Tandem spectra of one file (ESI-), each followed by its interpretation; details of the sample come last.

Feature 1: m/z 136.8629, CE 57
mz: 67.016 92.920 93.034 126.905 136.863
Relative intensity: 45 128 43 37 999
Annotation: Reads as inorganic or metal-containing ion. This scan alone may not settle the call. Estimated probability 0.78. Retention time: 6.0 min.

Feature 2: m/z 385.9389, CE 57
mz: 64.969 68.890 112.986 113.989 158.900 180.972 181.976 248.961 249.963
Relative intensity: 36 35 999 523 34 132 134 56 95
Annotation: Reads as inorganic or metal-containing ion. Estimated probability 0.80. Retention time: 7.5 min.

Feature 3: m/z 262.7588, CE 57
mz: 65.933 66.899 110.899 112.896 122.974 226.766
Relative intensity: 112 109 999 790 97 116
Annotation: Reads as inorganic or metal-containing ion. Estimated probability 0.65. Retention time: 6.9 min.

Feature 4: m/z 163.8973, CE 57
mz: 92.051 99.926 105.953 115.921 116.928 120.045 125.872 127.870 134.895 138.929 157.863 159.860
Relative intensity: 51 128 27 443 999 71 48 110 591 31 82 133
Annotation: Reads as inorganic or metal-containing ion. Estimated probability 0.80. Retention time: 7.0 min.

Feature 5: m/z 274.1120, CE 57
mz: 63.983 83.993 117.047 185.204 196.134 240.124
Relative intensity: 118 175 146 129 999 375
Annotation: Mass differences fit H2S to 240.124. Tentative formulas, best first: C12H20NO4S- (52% of fragment height). If right, neutral C12H21NO4S, [M-H]-. Assuming C12H20NO4S-: peaks explained: 240.124 C12H18NO4-, 196.134 C11H18NO2-. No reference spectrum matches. Retention time: 5.3 min.

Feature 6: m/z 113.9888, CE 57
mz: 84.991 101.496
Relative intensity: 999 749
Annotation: [M-H]- of C2HF3O2; best candidate, uncertain: Trifluoroacetic acid, O=C(O)C(F)(F)F. What was isolated is the M+1 isotope of that ion. Estimated probability 0.61. Retention time: 7.5 min.

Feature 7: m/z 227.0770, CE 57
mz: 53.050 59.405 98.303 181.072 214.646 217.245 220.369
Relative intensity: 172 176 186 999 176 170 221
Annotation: The ion is C7H15O8-. Much of the strong signal is not assigned to this ion. Retention time: 7.8 min.

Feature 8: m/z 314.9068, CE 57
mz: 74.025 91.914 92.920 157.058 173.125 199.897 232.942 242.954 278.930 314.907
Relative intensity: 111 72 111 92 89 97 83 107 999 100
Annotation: Reads as inorganic or metal-containing ion. Estimated probability 0.80. Retention time: 5.5 min.

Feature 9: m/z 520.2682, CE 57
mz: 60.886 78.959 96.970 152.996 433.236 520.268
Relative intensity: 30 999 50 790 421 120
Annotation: Likely formula C24H44NO9P ([M-H]-, ion C24H43NO9P-). Class: Glycerophospholipids. Estimated probability 0.95. Retention time: 6.4 min.
Peak assignments: 520.268 = C24H43NO9P- precursor; 433.236 = C21H38O7P- (C3H5NO2 lost); 152.996 = C3H6O5P-; 96.970 = H2O4P-; 78.959 = O3P-

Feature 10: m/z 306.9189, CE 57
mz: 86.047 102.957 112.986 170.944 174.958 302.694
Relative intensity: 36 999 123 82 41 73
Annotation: Probably not a sample metabolite as such: salt cluster ion, C4H4O8ClNa4-. This scan alone may not settle the call. Estimated probability 0.95. Retention time: 7.5 min.

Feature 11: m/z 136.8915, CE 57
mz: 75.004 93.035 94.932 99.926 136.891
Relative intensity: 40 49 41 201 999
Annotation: Reads as inorganic or metal-containing ion. Estimated probability 0.65. The spectrum may be mixed. Retention time: 6.7 min.

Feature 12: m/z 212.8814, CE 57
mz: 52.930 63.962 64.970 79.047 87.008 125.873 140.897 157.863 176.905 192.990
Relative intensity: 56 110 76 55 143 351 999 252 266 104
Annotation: Reads as inorganic or metal-containing ion. Estimated probability 0.80. Retention time: 5.3 min.

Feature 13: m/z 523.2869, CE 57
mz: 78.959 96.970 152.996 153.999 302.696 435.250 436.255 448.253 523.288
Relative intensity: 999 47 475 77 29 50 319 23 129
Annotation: Probably LPS 18:1, C24H46NO9P, as [M-H]-. What was isolated is the M+1 isotope of that ion. Estimated probability 0.86. Retention time: 6.5 min.

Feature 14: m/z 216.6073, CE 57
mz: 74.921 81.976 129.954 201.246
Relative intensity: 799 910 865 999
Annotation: Reads as inorganic or metal-containing ion. Estimated probability 0.65. The spectrum may be mixed. Retention time: 7.6 min.

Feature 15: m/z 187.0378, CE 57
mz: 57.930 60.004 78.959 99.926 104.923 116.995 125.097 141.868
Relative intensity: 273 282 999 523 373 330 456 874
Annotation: Reads as inorganic or metal-containing ion. Estimated probability 0.65. Retention time: 7.2 min.

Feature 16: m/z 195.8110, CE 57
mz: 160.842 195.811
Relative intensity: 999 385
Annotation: Reads as inorganic or metal-containing ion. This scan alone may not settle the call. Estimated probability 0.78. Retention time: 7.1 min.

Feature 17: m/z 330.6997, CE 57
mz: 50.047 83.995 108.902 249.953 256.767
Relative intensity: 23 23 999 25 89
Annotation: Reads as inorganic or metal-containing ion. Estimated probability 0.65. Retention time: 6.9 min.

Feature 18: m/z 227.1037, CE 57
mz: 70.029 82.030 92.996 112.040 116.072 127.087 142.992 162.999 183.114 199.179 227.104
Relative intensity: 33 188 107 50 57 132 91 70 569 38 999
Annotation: [M-H]- of C10H16N2O4; probably Pyroglutamylvaline, CC(C)C(NC(=O)C1CCC(=O)N1)C(=O)O or a near isomer. Class: Carboxylic acids and derivatives. Estimated probability 0.83. Retention time: 6.1 min.
Chance of each structure for C10H16N2O4 [M-H]-: 0.83 Pyroglutamylvaline, CC(C)C(NC(=O)C1CCC(=O)N1)C(=O)O; 0.04 2-[(5-oxopyrrolidine-2-carbonyl)amino]pentanoic acid, CCCC(NC(=O)C1CCC(=O)N1)C(=O)O; 0.13 something else
Peak assignments: 227.104 = C10H15N2O4- precursor; 183.114 = C9H15N2O2- (CO2 lost); 127.087 = C6H11N2O-; 116.072 = C5H10NO2-; 112.040 = C5H6NO2-; 82.030 = C4H4NO-; 70.029 = C3H4NO-

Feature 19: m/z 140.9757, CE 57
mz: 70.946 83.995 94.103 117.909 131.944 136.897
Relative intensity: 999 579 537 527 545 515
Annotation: Reads as inorganic or metal-containing ion. Estimated probability 0.65. Retention time: 6.8 min.

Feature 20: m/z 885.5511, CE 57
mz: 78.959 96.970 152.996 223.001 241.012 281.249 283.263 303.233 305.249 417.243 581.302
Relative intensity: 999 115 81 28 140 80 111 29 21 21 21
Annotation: Probably PI 38:4, C47H83O13P, as [M-H]-. Estimated probability 0.81. Retention time: 5.8 min.
Peak assignments: 281.249 = C18H33O2-; 241.012 = C6H10O8P-; 152.996 = C3H6O5P-; 96.970 = H2O4P-; 78.959 = O3P-

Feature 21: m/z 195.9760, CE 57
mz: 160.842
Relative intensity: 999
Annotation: Reads as inorganic or metal-containing ion. This scan alone may not settle the call. Estimated probability 0.78. The spectrum may be mixed. Retention time: 6.8 min.

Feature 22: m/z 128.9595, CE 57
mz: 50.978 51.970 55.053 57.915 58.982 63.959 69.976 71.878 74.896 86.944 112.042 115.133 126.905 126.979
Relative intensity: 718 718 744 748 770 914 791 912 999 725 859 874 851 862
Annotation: Reads as inorganic or metal-containing ion. Estimated probability 0.65. Retention time: 7.0 min.

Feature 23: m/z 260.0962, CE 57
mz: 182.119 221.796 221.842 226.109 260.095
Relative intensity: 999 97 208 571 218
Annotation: Likely formula C11H19NO4S ([M-H]-, ion C11H18NO4S-). Estimated probability 0.72. Retention time: 5.8 min.
Peak assignments: 260.095 = C11H18NO4S- precursor; 226.109 = C11H16NO4- (H2S lost); 182.119 = C10H16NO2- (CH2O2S lost)

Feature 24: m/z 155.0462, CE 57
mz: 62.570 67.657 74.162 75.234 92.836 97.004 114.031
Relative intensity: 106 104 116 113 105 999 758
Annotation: The ion is C6H7N2O3-. Retention time: 5.5 min.

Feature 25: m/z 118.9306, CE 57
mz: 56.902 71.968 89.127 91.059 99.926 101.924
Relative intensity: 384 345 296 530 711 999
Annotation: Reads as inorganic or metal-containing ion. Estimated probability 0.65. Retention time: 7.0 min.

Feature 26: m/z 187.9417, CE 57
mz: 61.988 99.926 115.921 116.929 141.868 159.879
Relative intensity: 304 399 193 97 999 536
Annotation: Reads as inorganic or metal-containing ion. Estimated probability 0.80. The spectrum may be mixed. Retention time: 6.4 min.

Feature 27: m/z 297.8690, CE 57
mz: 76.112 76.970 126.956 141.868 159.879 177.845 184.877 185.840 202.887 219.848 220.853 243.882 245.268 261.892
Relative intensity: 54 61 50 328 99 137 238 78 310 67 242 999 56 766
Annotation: Reads as inorganic or metal-containing ion. Estimated probability 0.80. Retention time: 6.6 min.

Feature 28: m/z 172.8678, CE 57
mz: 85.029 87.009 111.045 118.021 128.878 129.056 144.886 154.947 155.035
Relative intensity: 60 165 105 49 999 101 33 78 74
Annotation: Mass differences fit CO2 to 128.878. Formula: undetermined. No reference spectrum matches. The spectrum may be mixed. Retention time: 6.0 min.

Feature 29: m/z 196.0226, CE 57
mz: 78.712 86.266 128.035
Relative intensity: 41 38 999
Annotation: Tentative composition C6H7NNaO5-. Another ion of the same compound would help confirm this. Estimated probability 0.87. Retention time: 7.8 min.
Peak assignments: 128.035 = C5H6NO3- (CHNaO2 lost)

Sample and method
Species: Homo sapiens; Rickettsia parkeri
Instrument: Thermo Q Exactive HF hybrid Orbitrap
Study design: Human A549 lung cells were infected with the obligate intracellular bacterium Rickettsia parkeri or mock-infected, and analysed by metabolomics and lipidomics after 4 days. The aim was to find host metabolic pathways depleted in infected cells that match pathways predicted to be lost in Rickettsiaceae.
Time: 4 days
Treatment: Rickettsia parkeri infection
Material: A549 cells
Strain: A549
Sample: genotype: Rickettsia parkeri & human
Study: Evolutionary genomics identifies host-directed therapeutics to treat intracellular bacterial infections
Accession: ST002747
